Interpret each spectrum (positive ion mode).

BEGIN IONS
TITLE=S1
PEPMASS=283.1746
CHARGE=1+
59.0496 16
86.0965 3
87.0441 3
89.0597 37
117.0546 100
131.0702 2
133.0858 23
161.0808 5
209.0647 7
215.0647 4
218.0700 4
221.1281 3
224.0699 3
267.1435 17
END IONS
[M+H]+ of C12H26O7, probably Hexaethylene glycol, OCCOCCOCCOCCOCCOCCO. This scan alone may not settle the call. Observed at 121 s.
Possible structures for C12H26O7 [M+H]+ (probability): 73% Hexaethylene glycol, OCCOCCOCCOCCOCCOCCO | 27% none of these
Peak formulas, by exact mass: 59.0496 C3H7O+ | 89.0597 C4H9O2+ (piece *CCOCCO) | 117.0546 C5H9O3+ | 267.1435 C11H23O7+ (loss of CH4)

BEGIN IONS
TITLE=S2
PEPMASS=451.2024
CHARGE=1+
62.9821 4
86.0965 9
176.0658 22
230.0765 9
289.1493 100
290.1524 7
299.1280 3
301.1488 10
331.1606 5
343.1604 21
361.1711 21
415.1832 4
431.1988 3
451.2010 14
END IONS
Tentative formulas, best first: C17H31N4O10+ 0.55. The first would be C17H30N4O10 as [M+H]+. If C17H31N4O10+: fragment formulas: 415.1832 C17H27N4O8+, 361.1711 C14H25N4O7+, 289.1493 C11H21N4O5+, 230.0765 C8H12N3O5+, 176.0658 C5H10N3O4+, 86.0965 C5H12N+. Precursor loses C6H10O5 to 289.1493. Observed at 122 s.

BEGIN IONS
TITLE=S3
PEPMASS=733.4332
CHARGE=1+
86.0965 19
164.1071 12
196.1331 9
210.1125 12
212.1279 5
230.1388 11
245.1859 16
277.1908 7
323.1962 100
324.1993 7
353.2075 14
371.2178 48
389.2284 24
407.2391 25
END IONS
Low-mass fragments fit 164.1071 C10H14NO+, 86.0965 C5H12N+. Observed at 123 s.

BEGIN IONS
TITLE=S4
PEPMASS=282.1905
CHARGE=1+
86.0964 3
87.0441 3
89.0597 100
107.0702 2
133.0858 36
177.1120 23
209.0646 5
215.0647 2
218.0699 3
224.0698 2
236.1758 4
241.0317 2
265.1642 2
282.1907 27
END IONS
[M+NH4]+ of C12H24O6, probably 18-Crown-6, C1COCCOCCOCCOCCOCCO1. Likely class: Organooxygen compounds. Observed at 128 s.
Possible structures for C12H24O6 [M+NH4]+ (probability): 79% 18-Crown-6, C1COCCOCCOCCOCCOCCO1 | 21% none of these
Peak formulas, by exact mass: 89.0597 C4H9O2+ | 177.1120 C8H17O4+ | 282.1907 precursor

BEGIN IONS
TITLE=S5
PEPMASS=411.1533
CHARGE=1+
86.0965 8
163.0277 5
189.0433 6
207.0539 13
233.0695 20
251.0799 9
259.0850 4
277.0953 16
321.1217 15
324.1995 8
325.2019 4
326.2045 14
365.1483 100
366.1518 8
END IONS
Tentative formulas, best first: C14H27N4O8S+ 0.15. Precursor loses CH2O2 to 365.1483. Low-mass fragments fit 86.0965 C5H12N+. Observed at 129 s.

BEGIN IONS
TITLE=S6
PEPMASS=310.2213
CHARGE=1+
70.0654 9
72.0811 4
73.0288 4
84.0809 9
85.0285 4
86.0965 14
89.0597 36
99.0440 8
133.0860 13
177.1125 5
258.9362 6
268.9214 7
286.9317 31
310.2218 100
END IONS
Tentative composition C14H32NO6+. This scan alone may not settle the call. Observed at 129 s.
Peak formulas, by exact mass: 70.0654 C4H8N+ | 72.0811 C4H10N+ | 73.0288 C3H5O2+ | 84.0809 C5H10N+ | 85.0285 C4H5O2+ | 86.0965 C5H12N+ | 89.0597 C4H9O2+ | 99.0440 C5H7O2+ | 177.1125 C8H17O4+ | 310.2218 precursor

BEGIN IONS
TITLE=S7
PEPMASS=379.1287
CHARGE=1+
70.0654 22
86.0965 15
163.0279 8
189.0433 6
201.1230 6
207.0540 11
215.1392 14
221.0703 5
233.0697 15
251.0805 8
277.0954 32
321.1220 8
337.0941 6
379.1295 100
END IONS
Precursor loses C6H10O4 to 233.0697. Low-mass fragments fit 86.0965 C5H12N+, 70.0654 C4H8N+. Observed at 130 s.

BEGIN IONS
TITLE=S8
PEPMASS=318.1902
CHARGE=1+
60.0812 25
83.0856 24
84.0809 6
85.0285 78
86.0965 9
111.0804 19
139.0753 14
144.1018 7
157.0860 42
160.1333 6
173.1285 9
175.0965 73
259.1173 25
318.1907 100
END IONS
A weak lead: CAR 8:1;O2, C15H27NO6, [M+H]+. Observed at 131 s.
Peak formulas, by exact mass: 60.0812 C3H10N+ | 83.0856 C6H11+ | 84.0809 C5H10N+ | 85.0285 C4H5O2+ | 86.0965 C5H12N+ | 111.0804 C7H11O+ | 139.0753 C8H11O2+ | 144.1018 C7H14NO2+ | 157.0860 C8H13O3+ | 160.1333 C8H18NO2+ | 175.0965 C8H15O4+ | 259.1173 C12H19O6+ (loss of C3H9N) | 318.1907 precursor

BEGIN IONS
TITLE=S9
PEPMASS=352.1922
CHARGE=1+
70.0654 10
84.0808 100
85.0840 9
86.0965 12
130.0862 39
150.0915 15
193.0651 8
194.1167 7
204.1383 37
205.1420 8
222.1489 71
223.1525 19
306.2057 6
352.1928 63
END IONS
Tentative formulas, best first: C19H30NO3S+ 0.40; C22H26NO3+ 0.12. Low-mass fragments fit 150.0915 C9H12NO+, 86.0965 C5H12N+, 84.0808 C5H10N+, 70.0654 C4H8N+. Observed at 132 s.

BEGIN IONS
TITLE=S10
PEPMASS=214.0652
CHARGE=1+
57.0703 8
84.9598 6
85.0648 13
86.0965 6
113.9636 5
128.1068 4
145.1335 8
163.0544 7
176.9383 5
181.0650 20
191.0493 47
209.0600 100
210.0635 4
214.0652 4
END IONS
Likely calcium adduct ion: CaC10H12N3+. Observed at 132 s.

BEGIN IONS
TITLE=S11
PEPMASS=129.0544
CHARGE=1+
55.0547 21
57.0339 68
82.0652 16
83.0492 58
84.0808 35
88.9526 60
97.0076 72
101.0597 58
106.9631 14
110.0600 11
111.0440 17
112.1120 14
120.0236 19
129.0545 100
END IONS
Precursor loses H2O to 111.0440, CO to 101.0597, CH2O2 to 83.0492, C2H2O3 to 55.0547. Low-mass fragments fit 83.0492 C5H7O+, 57.0339 C3H5O+, 55.0547 C4H7+. Observed at 133 s.

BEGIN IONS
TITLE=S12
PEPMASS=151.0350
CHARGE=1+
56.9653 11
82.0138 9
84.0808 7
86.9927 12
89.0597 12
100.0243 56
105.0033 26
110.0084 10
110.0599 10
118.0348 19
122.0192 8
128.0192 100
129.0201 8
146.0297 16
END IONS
Likely magnesium adduct ion: MgC5H7N2O2+. This scan alone may not settle the call. Observed at 134 s.

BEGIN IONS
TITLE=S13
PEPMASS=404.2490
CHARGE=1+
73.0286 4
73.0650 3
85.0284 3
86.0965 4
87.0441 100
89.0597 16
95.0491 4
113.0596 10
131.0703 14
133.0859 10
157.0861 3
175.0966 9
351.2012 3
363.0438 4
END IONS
Tentative composition C16H38NO10+. Another ion of the same compound would help confirm this. Observed at 135 s.
Peak formulas, by exact mass: 73.0286 C3H5O2+ | 86.0965 C5H12N+ | 87.0441 C4H7O2+ | 89.0597 C4H9O2+ | 113.0596 C6H9O2+ | 131.0703 C6H11O3+ | 175.0966 C8H15O4+

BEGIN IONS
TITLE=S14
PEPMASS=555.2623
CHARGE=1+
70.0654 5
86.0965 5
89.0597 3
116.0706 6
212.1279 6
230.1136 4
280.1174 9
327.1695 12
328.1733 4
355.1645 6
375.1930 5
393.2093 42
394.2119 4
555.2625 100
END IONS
Precursor loses C6H10O5 to 393.2093. Low-mass fragments fit 116.0706 C5H10NO2+, 89.0597 C4H9O2+, 86.0965 C5H12N+, 70.0654 C4H8N+. Observed at 135 s.

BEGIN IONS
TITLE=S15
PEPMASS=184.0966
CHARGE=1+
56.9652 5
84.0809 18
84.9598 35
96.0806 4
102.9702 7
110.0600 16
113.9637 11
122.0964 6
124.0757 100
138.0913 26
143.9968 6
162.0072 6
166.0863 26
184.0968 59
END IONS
C9H14NO3+; most likely C9H13NO3 as [M+H]+. No structure assigned. Observed at 136 s.
Possible structures for C9H13NO3 [M+H]+ (probability): 7% CC1(C)OC(=O)C2C(=O)NCCC21 | 4% O=C(O)CC12CCCN1C(=O)CC2 (in silico) | 89% none of these
Peak formulas, by exact mass: 84.0809 C5H10N+ | 96.0806 C6H10N+ (loss of C3H4O3) | 110.0600 C6H8NO+ (loss of C3H6O2) | 122.0964 C8H12N+ (loss of CH2O3) | 124.0757 C7H10NO+ (loss of C2H4O2) | 138.0913 C8H12NO+ (loss of CH2O2) | 166.0863 C9H12NO2+ (loss of H2O) | 184.0968 precursor

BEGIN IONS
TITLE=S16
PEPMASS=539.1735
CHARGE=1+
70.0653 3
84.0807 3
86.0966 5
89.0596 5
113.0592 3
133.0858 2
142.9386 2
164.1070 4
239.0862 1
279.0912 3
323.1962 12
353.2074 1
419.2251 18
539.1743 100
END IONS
Low-mass fragments fit 89.0596 C4H9O2+, 86.0966 C5H12N+, 84.0807 C5H10N+, 70.0653 C4H8N+. Observed at 136 s.

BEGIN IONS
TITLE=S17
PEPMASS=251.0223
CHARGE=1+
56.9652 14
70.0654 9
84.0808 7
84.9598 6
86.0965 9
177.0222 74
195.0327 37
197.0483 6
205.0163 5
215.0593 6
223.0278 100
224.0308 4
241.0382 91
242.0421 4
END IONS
Likely calcium adduct ion: CaC10H11O5+. Observed at 136 s.

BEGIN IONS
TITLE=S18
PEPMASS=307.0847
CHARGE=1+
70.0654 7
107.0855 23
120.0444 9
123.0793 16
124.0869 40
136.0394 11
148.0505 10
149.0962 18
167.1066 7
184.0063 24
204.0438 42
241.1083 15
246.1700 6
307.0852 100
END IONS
Tentatively Cc1cc(C)nc(NS(=O)(=O)c2ccc(NC=O)cc2)n1 (C13H14N4O3S, [M+H]+). Likely class: Benzene and substituted derivatives. Observed at 137 s.
Possible structures for C13H14N4O3S [M+H]+ (probability): 69% Cc1cc(C)nc(NS(=O)(=O)c2ccc(NC=O)cc2)n1 | 31% none of these
Peak formulas, by exact mass: 70.0654 C4H8N+ | 107.0855 C8H11+ | 120.0444 C7H6NO+ | 123.0793 C6H9N3+• | 124.0869 C6H10N3+ | 136.0394 C7H6NO2+ | 148.0505 C7H6N3O+ | 149.0962 C10H13O+ | 184.0063 C7H6NO3S+ | 204.0438 C6H10N3O3S+ | 241.1083 C13H13N4O+ (loss of H2O2S) | 307.0852 precursor

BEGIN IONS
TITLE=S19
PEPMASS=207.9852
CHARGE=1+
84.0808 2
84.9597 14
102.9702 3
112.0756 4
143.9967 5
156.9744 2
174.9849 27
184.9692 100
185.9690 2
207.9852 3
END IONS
Reads as inorganic or metal-containing ion. Observed at 137 s.

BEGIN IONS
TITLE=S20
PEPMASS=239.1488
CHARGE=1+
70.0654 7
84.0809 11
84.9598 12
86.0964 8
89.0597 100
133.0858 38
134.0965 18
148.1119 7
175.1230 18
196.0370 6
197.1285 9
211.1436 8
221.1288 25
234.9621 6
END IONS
Low-mass fragments fit 134.0965 C9H12N+, 89.0597 C4H9O2+, 86.0964 C5H12N+, 84.0809 C5H10N+, 70.0654 C4H8N+. Observed at 138 s.

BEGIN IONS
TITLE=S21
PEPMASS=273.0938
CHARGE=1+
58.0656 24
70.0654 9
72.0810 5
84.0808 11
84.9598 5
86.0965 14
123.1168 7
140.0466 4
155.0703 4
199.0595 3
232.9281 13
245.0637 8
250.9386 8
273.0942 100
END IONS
Precursor loses C2H4 to 245.0637. Low-mass fragments fit 72.0810 C4H10N+, 70.0654 C4H8N+, 58.0656 C3H8N+. Observed at 138 s.

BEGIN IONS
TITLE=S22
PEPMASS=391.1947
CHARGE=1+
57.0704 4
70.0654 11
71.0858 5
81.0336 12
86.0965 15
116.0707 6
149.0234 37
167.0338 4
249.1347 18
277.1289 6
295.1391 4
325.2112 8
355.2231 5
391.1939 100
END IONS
Low-mass fragments fit 116.0707 C5H10NO2+, 86.0965 C5H12N+, 81.0336 C5H5O+, 71.0858 C5H11+, 70.0654 C4H8N+, 57.0704 C4H9+. Observed at 138 s.

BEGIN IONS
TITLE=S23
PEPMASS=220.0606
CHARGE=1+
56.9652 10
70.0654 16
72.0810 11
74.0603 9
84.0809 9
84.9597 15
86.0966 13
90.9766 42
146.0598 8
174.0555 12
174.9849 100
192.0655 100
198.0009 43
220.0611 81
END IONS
Tentative composition C11H10NO4+. Observed at 138 s.

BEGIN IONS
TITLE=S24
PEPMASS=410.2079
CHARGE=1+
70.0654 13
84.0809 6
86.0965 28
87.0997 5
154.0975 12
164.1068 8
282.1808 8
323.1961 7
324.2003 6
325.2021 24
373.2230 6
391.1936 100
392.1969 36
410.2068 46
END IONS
Low-mass fragments fit 86.0965 C5H12N+, 84.0809 C5H10N+, 70.0654 C4H8N+. Observed at 139 s.

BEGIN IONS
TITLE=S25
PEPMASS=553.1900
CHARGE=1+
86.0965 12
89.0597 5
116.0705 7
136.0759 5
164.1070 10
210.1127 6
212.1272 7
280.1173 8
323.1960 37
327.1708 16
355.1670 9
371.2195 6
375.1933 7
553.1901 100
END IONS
Tentative formulas, best first: C20H34N4O12P+ 0.10. Low-mass fragments fit 136.0759 C8H10NO+, 116.0705 C5H10NO2+, 89.0597 C4H9O2+, 86.0965 C5H12N+. Observed at 141 s.

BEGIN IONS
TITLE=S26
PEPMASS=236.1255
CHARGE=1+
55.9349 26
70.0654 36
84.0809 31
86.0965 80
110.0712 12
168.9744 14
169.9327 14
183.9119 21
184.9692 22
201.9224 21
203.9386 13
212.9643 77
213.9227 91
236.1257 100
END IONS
Tentative composition C11H19NNaO3+. Another ion of the same compound would help confirm this. Much of the strong signal is not assigned to this ion. Observed at 142 s.

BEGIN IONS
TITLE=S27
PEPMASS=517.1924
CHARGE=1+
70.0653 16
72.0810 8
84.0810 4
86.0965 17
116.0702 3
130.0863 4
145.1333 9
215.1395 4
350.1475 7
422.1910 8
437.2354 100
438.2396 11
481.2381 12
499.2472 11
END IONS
Precursor loses SO3 to 437.2354. Low-mass fragments fit 86.0965 C5H12N+, 72.0810 C4H10N+, 70.0653 C4H8N+. Observed at 142 s.

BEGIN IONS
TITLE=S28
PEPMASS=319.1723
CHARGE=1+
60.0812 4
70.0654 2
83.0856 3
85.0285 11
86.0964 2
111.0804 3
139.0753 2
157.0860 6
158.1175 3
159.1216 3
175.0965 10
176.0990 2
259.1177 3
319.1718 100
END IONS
Low-mass fragments fit 86.0964 C5H12N+, 85.0285 C4H5O2+, 83.0856 C6H11+, 70.0654 C4H8N+, 60.0812 C3H10N+. Observed at 142 s.

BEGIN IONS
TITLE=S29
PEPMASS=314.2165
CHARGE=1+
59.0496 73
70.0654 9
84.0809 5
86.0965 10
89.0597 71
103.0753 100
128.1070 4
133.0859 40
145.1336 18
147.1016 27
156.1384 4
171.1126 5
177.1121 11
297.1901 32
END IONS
[M+NH4]+ of C13H28O7, probably hexaethylene glycol monomethyl ether, COCCOCCOCCOCCOCCOCCO. Likely class: Organooxygen compounds. Observed at 142 s.
Possible structures for C13H28O7 [M+NH4]+ (probability): 78% hexaethylene glycol monomethyl ether, COCCOCCOCCOCCOCCOCCO | 22% none of these
Peak formulas, by exact mass: 59.0496 C3H7O+ | 89.0597 C4H9O2+ | 103.0753 C5H11O2+ (piece *CCOCCOC) | 147.1016 C7H15O3+ (piece *CCOCCOCCOC) | 297.1901 C13H29O7+ (loss of NH3)

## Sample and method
Organism or sample type: Homo sapiens
MS platform: Q Exactive
Study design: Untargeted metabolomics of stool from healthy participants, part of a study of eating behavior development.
Method: C18 RP-UHPLC, Q Exactive, positive mode
Extract: ethanol-water (9:1)
Material: stool
Clinical group: healthy
Project: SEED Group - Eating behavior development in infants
